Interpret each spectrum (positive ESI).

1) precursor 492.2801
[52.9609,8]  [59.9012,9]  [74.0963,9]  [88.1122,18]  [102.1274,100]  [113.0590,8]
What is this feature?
By mass alone: 102.1274 C6H16N+, 88.1122 C5H14N+, 74.0963 C4H12N+. Candidate ion formulas, none certain: C23H42NO10+, score 0.42. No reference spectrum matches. The spectrum may be mixed. tR 5.5 min. Collision energy 30.

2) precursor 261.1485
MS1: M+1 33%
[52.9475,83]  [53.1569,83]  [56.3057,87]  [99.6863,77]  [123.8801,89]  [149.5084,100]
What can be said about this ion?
Ion formula C16H21O3+; adduct and structure open. This ion alone may not settle the call. Much of the strong signal is not assigned to this ion. tR 5.5 min. Collision energy 30.

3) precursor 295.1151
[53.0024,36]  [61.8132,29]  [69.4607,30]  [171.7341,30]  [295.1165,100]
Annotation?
Ion formula C13H20NaO6+; adduct and structure open. This ion alone may not settle the call. The spectrum may be mixed. tR 5.5 min. Collision energy 30.

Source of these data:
Species: Caenorhabditis elegans
MS platform: Thermo Orbitrap ID-X Tribrid
Medium: NGM plates with OP50, 51 mM NaCl
Time: day 1 adult
Material: whole worms (day 1 adults)
Method: positive mode lipidomics, C18
Genotype: wild type
Sample: sample source: C.Elegans tissue
Project: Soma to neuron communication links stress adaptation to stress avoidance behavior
